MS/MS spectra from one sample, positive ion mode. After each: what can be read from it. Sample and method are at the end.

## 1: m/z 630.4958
[121.066,26],[123.080,67] (C8H11O+),[141.055,81] (C7H9O3+),[149.060,48] (C9H9O2+),
[151.076,306] (C9H11O2+),[152.081,29],[155.070,50] (C8H11O3+),[167.073,72],
[169.050,407] (C8H9O4+),[169.086,141] (C9H13O3+),[170.055,41],[179.037,27],
[179.071,86] (C10H11O3+),[195.065,389] (C10H11O4+),[196.069,46],[197.081,301] (C10H13O4+),
[198.087,40],[213.079,35],[221.045,65] (C11H9O5+),[222.048,42],
[223.061,276] (C11H11O5+),[224.065,51],[241.048,49],[241.071,1000] (C11H13O6+),
[242.074,132],[259.081,77] (C11H15O7+),[297.133,344] (C15H21O6+),[298.137,49],
[315.144,77] (C15H23O7+),[371.213,33],[447.346,64]
Annotation: C35H68NO8+; most likely C35H64O8 as [M+NH4]+. No structure assigned. (p = 0.80). Retention 389 s.

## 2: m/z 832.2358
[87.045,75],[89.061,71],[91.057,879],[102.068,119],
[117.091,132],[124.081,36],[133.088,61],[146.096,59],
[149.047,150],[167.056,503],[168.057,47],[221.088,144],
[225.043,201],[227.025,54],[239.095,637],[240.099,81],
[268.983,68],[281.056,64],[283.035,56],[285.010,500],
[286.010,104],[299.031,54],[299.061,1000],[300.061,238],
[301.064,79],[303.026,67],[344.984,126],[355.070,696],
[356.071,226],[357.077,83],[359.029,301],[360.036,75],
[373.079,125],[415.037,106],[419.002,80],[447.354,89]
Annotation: Likely siloxane background ion. (p = 0.95). Retention 389 s.

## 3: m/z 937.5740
[81.071,102] (C6H9+),[83.086,40] (C6H11+),[85.029,92] (C4H5O2+),[87.045,34] (C4H7O2+),
[91.040,45] (C3H7O3+),[95.086,50] (C7H11+),[97.030,48],[107.086,31] (C8H11+),
[109.103,99],[127.040,47] (C6H7O3+),[268.173,37],[296.169,32],
[313.278,34],[314.181,158],[324.163,44],[332.191,96],
[342.177,109],[347.099,39],[360.187,60],[370.169,43],
[376.183,29],[377.174,33],[378.191,399],[388.182,48],
[396.205,38],[405.143,132],[434.190,110],[447.356,40],
[497.317,103],[519.301,46],[659.362,177],[660.376,51] (C35H58NaO8P+•),
[681.351,232],[682.356,76],[775.540,43],[937.584,1000] (precursor)
Annotation: Best ion formula, uncertain: C49H87NaO13P+. This scan alone may not settle the call. (p = 0.81). Retention 389 s.

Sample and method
Organism or sample type: Zea mays
MS platform: Q-Exactive
Preparation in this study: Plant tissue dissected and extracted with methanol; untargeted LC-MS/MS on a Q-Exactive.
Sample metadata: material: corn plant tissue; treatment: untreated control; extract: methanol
Dataset: Corn-Bacillus Interaction V
